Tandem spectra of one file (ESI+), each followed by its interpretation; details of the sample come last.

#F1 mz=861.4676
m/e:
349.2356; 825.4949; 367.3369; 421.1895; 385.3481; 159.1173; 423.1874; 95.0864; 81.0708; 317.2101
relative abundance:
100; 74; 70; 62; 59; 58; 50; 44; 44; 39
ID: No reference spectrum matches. Formula: undetermined. Neutral losses: HCl to 825.4949. Low-mass fragments fit 95.0864 C7H11+, 81.0708 C6H9+. RT = 14.9 min

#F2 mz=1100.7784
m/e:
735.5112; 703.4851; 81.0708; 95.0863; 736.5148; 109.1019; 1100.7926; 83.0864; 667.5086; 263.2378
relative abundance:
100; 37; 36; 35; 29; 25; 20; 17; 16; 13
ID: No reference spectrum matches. Formula: undetermined. Low-mass fragments fit 109.1019 C8H13+, 95.0863 C7H11+, 81.0708 C6H9+. RT = 14.9 min

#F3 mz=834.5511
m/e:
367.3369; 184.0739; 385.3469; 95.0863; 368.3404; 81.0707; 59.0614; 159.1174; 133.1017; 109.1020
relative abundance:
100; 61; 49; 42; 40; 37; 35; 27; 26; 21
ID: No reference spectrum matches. Formula: undetermined. Low-mass fragments fit 95.0863 C7H11+, 81.0707 C6H9+, 59.0614 C2H7N2+. RT = 15.0 min

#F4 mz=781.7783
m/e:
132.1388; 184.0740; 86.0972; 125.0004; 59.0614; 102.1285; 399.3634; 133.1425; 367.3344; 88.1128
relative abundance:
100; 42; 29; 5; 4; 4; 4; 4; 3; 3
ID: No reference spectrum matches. Formula: undetermined. Low-mass fragments fit 132.1388 C7H18NO+, 86.0972 C5H12N+. RT = 15.1 min

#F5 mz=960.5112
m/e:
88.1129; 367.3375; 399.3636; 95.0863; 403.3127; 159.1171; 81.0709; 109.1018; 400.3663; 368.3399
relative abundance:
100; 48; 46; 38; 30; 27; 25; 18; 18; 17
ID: Tentative composition C47H78NO19+. This spectrum alone may not be enough to confirm it. RT = 15.1 min

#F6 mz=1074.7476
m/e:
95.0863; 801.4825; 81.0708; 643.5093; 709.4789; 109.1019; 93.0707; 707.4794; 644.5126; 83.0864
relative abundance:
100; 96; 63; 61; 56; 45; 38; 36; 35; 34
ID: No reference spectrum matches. Formula: undetermined. Low-mass fragments fit 109.1019 C8H13+, 95.0863 C7H11+, 81.0708 C6H9+. RT = 15.0 min

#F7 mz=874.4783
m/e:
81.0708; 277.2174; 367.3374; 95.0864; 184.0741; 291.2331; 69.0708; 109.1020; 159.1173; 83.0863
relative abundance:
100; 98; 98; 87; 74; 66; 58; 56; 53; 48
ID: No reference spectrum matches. Formula: undetermined. Low-mass fragments fit 95.0864 C7H11+, 81.0708 C6H9+, 69.0708 C5H9+. RT = 15.1 min

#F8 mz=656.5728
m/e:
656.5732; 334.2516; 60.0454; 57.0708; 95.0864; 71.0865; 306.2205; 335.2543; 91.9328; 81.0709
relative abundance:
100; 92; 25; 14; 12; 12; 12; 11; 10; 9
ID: Tentative composition C41H79KNO2+. This ion alone may not settle the call. RT = 15.0 min

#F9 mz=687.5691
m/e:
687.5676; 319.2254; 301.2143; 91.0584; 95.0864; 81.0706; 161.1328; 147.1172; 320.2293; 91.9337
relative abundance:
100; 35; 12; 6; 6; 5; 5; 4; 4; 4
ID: Assigned ions: 319.2254 C18H32NaO3+, 301.2143 C18H30NaO2+, 95.0864 C7H11+. Likely the lipid CE 18:2;O (C45H76O3, [M+Na]+). RT = 15.1 min

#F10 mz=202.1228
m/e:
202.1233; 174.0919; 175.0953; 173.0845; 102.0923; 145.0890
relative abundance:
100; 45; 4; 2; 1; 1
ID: Tentatively 6-ethoxy-2,4-dimethylquinoline, CCOc1ccc2nc(C)cc(C)c2c1 (C13H15NO, [M+H]+). Class: Quinolines and derivatives. RT = 15.0 min.
Ranked candidates for C13H15NO [M+H]+: 6-ethoxy-2,4-dimethylquinoline, CCOc1ccc2nc(C)cc(C)c2c1, p=67%; not listed, p=33%

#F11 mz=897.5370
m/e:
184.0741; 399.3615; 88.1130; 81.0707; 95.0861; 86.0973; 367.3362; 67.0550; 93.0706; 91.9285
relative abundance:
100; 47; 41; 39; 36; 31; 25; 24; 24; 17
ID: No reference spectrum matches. Formula: undetermined. Low-mass fragments fit 95.0861 C7H11+, 88.1130 C5H14N+, 81.0707 C6H9+. RT = 14.9 min

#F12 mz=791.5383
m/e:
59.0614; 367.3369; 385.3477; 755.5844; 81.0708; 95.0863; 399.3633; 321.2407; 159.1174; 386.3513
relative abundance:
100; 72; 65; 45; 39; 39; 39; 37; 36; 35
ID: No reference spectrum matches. Formula: undetermined. Low-mass fragments fit 95.0863 C7H11+, 81.0708 C6H9+, 59.0614 C2H7N2+. RT = 15.1 min

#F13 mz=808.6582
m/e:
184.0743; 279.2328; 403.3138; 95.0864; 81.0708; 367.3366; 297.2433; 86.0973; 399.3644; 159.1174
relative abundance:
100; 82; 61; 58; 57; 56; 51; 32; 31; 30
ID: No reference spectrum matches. Formula: undetermined. Low-mass fragments fit 95.0864 C7H11+, 86.0973 C5H12N+, 81.0708 C6H9+. RT = 15.0 min

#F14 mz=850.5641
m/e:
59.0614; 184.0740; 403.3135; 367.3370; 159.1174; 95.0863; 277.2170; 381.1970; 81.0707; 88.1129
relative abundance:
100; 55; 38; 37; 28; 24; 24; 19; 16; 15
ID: Tentative composition C47H81NO10P+. This spectrum alone may not be enough to confirm it. RT = 14.9 min

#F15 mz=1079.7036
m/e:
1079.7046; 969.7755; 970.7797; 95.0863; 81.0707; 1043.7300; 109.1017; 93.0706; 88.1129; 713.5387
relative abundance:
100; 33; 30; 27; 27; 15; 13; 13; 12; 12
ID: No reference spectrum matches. Formula: undetermined. Neutral losses: HCl to 1043.7300. Low-mass fragments fit 109.1017 C8H13+, 95.0863 C7H11+, 81.0707 C6H9+. RT = 14.9 min

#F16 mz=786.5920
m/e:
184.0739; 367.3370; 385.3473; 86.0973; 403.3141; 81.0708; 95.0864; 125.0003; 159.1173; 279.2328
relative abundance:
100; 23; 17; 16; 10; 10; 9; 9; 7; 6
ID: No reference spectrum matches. Formula: undetermined. Low-mass fragments fit 95.0864 C7H11+, 86.0973 C5H12N+, 81.0708 C6H9+. RT = 15.1 min

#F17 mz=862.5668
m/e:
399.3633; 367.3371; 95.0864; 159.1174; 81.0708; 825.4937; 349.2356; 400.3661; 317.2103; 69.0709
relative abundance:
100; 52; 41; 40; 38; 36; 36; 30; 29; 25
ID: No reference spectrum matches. Formula: undetermined. Low-mass fragments fit 95.0864 C7H11+, 81.0708 C6H9+, 69.0709 C5H9+. RT = 15.0 min

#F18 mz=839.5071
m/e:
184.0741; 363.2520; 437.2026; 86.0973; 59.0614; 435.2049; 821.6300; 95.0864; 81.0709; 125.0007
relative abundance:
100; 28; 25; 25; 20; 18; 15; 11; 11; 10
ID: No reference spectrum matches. Formula: undetermined. Low-mass fragments fit 95.0864 C7H11+, 86.0973 C5H12N+, 59.0614 C2H7N2+. RT = 15.1 min

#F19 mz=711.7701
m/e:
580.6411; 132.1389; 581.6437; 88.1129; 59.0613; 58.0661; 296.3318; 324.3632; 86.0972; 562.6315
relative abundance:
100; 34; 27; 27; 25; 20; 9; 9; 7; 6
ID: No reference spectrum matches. Formula: undetermined. Low-mass fragments fit 132.1389 C7H18NO+, 88.1129 C5H14N+, 59.0613 C2H7N2+. RT = 14.9 min

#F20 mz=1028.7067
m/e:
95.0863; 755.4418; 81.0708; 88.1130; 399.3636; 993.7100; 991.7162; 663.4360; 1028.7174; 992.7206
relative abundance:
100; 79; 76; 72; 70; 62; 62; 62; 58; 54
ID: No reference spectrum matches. Formula: undetermined. Low-mass fragments fit 95.0863 C7H11+, 88.1130 C5H14N+, 81.0708 C6H9+. RT = 15.0 min

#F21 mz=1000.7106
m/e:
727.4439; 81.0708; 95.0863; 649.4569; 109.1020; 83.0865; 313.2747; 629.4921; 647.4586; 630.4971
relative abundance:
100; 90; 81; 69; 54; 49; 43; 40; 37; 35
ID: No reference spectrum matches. Formula: undetermined. Low-mass fragments fit 109.1020 C8H13+, 95.0863 C7H11+, 81.0708 C6H9+. RT = 15.0 min

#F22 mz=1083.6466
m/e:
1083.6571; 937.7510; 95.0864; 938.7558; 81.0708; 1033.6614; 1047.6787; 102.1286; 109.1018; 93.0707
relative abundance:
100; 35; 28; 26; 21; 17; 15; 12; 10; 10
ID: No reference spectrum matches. Formula: undetermined. Neutral losses: HCl to 1047.6787. Low-mass fragments fit 102.1286 C6H16N+, 95.0864 C7H11+, 81.0708 C6H9+. RT = 15.1 min

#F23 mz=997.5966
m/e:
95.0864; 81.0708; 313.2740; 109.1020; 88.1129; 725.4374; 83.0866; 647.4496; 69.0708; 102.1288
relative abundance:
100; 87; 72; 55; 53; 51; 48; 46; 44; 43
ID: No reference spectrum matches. Formula: undetermined. Low-mass fragments fit 109.1020 C8H13+, 95.0864 C7H11+, 81.0708 C6H9+. RT = 15.0 min

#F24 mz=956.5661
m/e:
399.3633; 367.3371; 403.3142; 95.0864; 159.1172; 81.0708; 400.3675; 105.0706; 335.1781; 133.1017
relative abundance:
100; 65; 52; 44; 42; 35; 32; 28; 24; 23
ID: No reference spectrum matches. Formula: undetermined. Low-mass fragments fit 105.0706 C8H9+, 95.0864 C7H11+, 81.0708 C6H9+. RT = 15.0 min

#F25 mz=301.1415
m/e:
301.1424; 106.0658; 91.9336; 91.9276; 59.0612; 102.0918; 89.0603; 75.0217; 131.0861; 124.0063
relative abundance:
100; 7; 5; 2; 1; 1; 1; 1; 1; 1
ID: Tentative composition C16H22NaO4+. This scan alone may not settle the call. RT = 15.1 min

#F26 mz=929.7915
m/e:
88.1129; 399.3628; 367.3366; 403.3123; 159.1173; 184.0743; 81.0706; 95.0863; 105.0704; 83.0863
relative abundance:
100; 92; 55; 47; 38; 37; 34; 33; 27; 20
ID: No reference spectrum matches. Formula: undetermined. Low-mass fragments fit 95.0863 C7H11+, 88.1129 C5H14N+, 81.0706 C6H9+. RT = 15.0 min

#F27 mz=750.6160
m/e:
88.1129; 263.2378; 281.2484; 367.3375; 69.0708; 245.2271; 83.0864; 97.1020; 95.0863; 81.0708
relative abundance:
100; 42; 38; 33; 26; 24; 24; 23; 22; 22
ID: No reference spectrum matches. Formula candidates: C45H85NO5P+, score 0.16. Low-mass fragments fit 88.1129 C5H14N+, 83.0864 C6H11+, 69.0708 C5H9+. RT = 14.9 min

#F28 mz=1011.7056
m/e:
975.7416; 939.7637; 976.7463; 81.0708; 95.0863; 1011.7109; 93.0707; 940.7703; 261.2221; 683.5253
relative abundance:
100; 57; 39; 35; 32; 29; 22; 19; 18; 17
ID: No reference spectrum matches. Formula: undetermined. Low-mass fragments fit 95.0863 C7H11+, 93.0707 C7H9+, 81.0708 C6H9+. RT = 15.0 min

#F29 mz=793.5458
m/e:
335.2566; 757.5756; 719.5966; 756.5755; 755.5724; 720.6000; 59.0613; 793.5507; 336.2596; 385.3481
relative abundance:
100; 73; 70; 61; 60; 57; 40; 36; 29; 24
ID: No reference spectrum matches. Formula: undetermined. Neutral losses: HCl to 757.5756. Low-mass fragments fit 59.0613 C2H7N2+. RT = 15.0 min

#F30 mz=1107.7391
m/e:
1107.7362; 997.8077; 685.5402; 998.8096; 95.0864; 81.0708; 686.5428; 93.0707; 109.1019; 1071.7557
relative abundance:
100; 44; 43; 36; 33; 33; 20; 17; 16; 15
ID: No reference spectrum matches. Formula: undetermined. Low-mass fragments fit 95.0864 C7H11+, 93.0707 C7H9+, 81.0708 C6H9+. RT = 14.9 min

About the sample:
Source: Homo sapiens
Mass spectrometer: Q-Exactive
Preparation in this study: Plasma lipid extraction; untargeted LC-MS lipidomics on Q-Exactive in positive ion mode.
Method: positive mode LC-MS, Q-Exactive
Clinical group: normal control
Material: plasma
Dataset: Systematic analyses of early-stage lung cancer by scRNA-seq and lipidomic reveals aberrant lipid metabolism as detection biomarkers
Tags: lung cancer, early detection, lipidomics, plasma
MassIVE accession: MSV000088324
